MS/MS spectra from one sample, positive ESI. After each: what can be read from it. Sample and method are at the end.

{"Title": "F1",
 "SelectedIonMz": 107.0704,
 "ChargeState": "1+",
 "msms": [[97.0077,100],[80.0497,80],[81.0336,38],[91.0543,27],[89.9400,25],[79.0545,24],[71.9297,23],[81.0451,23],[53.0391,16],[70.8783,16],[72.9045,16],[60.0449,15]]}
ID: Likely formula C4H10O3 ([M+H]+, ion C4H11O3+). Some main peaks are unassigned, so the spectrum may be mixed. Observed at 8.9 min.

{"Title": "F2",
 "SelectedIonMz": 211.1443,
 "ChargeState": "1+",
 "msms": [[211.1445,100,"C11H19N2O2+ (precursor)"],[70.0655,54,"C4H8N+"],[86.0966,47,"C5H12N+"],[195.0769,38],[88.0757,25,"C4H10NO+"],[72.0812,20,"C4H10N+"],[98.0602,18,"C5H8NO+"],[89.0597,16],[149.0600,15],[125.0711,14,"C6H9N2O+ (loss of C5H10O)"],[195.1233,12],[105.0337,12,"C7H5O+"],[86.0602,11,"C4H8NO+"],[138.1282,8,"C9H16N+ (loss of C2H3NO2)"],[183.1498,7,"C10H19N2O+ (loss of CO)"],[111.0808,7,"C7H11O+"],[133.0865,6],[107.0857,6,"C8H11+"],[84.0446,6,"C4H6NO+"],[114.0552,6,"C5H8NO2+ (loss of C6H11N)"],[80.9481,6],[109.1014,6,"C8H13+"]]}
ID: [M+H]+ of C11H18N2O2; probably Cyclo(proline-leucine), CC(C)CC1NC(=O)C2CCCN2C1=O or a near isomer. Estimated probability 0.77. Observed at 9.1 min.
Ranked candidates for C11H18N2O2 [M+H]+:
- Cyclo(proline-leucine), CC(C)CC1NC(=O)C2CCCN2C1=O 0.45
- CC(C)CC1C(=O)NC2CCCN2C1=O 0.06
- none of these 0.49

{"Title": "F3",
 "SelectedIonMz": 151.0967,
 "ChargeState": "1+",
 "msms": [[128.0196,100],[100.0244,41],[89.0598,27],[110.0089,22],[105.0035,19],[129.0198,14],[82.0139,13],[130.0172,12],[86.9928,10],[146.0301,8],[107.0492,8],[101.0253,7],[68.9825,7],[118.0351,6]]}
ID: Composition C6H15O4+; not identified further. Some main peaks are unassigned, so the spectrum may be mixed. Observed at 9.3 min.

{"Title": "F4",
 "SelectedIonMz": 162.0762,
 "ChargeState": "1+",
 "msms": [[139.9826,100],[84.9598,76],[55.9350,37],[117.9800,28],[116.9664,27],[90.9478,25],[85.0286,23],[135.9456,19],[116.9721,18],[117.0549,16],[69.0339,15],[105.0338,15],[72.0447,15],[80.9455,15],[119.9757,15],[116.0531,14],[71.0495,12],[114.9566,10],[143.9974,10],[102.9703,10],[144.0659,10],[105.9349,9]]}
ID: Composition C6H12NO4+; not identified further. Some main peaks are unassigned, so the spectrum may be mixed. Observed at 9.1 min.

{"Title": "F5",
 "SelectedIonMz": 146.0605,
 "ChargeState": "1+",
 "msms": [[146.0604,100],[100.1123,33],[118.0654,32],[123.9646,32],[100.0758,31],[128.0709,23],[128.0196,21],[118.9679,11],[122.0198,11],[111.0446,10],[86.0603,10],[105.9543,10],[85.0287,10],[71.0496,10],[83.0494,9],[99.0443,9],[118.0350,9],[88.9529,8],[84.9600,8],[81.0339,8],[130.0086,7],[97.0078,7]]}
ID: Tentative composition C9H8NO+. A better scan would help confirm this. Some main peaks are unassigned, so the spectrum may be mixed. Observed at 9.4 min.

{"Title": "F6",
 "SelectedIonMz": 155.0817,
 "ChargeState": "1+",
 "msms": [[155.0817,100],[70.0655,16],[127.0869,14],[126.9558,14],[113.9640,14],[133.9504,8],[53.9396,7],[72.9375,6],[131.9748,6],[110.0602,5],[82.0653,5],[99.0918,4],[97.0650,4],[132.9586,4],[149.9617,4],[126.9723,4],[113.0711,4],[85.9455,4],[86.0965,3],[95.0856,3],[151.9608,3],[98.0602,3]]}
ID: [M+H]+ of C7H10N2O2; a weak lead is Cyclo-prolylglycine, O=C1NCC(=O)N2CCCC12 or something close to it. Observed at 8.9 min.

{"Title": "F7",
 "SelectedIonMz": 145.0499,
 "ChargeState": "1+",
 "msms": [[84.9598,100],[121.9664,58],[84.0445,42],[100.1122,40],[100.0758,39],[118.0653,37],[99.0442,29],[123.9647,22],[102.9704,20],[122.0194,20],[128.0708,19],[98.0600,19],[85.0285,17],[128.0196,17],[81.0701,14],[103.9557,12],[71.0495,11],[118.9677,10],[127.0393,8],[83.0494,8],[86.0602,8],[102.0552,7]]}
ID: Composition C6H9O4+; not identified further. Some main peaks are unassigned, so the spectrum may be mixed. Observed at 9.2 min.

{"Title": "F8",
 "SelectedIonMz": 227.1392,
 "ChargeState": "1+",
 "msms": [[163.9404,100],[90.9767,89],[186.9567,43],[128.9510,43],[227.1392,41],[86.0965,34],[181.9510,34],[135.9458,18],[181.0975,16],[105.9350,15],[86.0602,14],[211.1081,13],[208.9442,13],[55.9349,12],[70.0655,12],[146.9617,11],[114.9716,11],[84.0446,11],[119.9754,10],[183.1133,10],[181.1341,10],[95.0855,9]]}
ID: Composition C11H19N2O3+; not identified further. A better scan would help confirm this. Some main peaks are unassigned, so the spectrum may be mixed. Observed at 8.9 min.

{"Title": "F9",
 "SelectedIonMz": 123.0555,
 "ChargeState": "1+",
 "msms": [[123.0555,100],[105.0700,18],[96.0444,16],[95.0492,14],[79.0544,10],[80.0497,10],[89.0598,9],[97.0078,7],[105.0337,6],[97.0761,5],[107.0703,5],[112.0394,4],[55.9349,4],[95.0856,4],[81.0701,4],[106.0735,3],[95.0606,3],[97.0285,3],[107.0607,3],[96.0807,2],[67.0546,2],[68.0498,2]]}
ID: Likely formula C6H6N2O ([M+H]+, ion C6H7N2O+). Observed at 9.2 min.

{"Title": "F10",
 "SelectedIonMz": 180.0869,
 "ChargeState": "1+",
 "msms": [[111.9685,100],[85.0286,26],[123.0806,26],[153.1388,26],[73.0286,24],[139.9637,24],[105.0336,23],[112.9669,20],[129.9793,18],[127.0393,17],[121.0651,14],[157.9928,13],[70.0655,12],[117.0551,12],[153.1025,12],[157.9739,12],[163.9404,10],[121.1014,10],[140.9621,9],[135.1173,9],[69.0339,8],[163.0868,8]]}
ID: Likely formula C6H10O5 ([M+NH4]+, ion C6H14NO5+). Some main peaks are unassigned, so the spectrum may be mixed. Observed at 9.0 min.

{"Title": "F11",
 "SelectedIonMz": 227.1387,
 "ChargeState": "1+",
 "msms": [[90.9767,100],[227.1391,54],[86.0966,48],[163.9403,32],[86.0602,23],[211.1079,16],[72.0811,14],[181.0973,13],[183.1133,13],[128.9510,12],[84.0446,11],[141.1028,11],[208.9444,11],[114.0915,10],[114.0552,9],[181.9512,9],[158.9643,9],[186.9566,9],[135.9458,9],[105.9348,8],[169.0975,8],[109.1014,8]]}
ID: Likely formula C11H18N2O3 ([M+H]+, ion C11H19N2O3+). Observed at 9.2 min.

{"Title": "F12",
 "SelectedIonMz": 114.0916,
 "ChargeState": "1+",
 "msms": [[114.0916,100,"C6H12NO+ (precursor)"],[72.9374,12],[55.9349,8],[69.0703,7,"C5H9+ (loss of CH3NO)"],[90.9478,5],[79.0545,5,"C6H7+ (loss of H2O + NH3)"],[96.0808,5,"C6H10N+ (loss of H2O)"],[70.0655,5,"C4H8N+ (loss of C2H4O)"],[68.0499,4,"C4H6N+ (loss of C2H6O)"],[72.0811,4,"C4H10N+ (loss of C2H2O)"],[97.0648,3,"C6H9O+ (loss of NH3)"],[71.0295,2],[86.0601,2,"C4H8NO+ (loss of C2H4)"],[67.0294,1],[96.0444,1],[67.0546,1,"C5H7+ (loss of CH5NO)"],[71.0495,1,"C4H7O+ (loss of C2H5N)"],[69.0339,1,"C4H5O+ (loss of C2H7N)"],[87.0918,1],[108.9584,1],[55.0548,1,"C4H7+ (loss of C2H5NO)"],[58.0656,1,"C3H8N+ (loss of C3H4O)"]]}
ID: Likely formula C6H11NO ([M+H]+, ion C6H12NO+). Estimated probability 0.74. Observed at 9.1 min.
Ranked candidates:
- Caprolactam, OC1=NCCCCC1 as [M+H]+ 0.26
- Aminocaproic acid, NCCCCCC(=O)O as [M+H-H2O]+ 0.04
- none of these 0.70

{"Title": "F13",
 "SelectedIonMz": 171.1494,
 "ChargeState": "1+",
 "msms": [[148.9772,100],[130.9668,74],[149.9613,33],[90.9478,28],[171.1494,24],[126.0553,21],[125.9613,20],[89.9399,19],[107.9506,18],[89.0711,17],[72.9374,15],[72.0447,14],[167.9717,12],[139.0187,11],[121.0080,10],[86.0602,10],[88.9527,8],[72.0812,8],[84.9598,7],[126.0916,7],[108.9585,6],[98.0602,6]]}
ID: Tentative composition C9H19N2O+. Some main peaks are unassigned, so the spectrum may be mixed. Observed at 9.1 min.

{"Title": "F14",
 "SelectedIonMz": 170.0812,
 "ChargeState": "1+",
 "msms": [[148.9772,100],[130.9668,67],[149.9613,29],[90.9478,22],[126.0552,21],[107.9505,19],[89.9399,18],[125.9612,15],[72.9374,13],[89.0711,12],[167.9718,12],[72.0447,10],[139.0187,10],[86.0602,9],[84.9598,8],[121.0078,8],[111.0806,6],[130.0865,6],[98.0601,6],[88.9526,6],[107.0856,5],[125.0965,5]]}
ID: Tentative composition C8H12NO3+. This spectrum alone may not be enough to confirm it. Some main peaks are unassigned, so the spectrum may be mixed. Observed at 9.1 min.

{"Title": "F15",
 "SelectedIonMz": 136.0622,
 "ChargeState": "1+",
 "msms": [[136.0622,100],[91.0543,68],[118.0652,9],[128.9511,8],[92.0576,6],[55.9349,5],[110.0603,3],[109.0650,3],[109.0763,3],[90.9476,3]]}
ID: Tentative composition C5H6N5+. Observed at 9.3 min.

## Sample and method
This injection: blank injection
MassIVE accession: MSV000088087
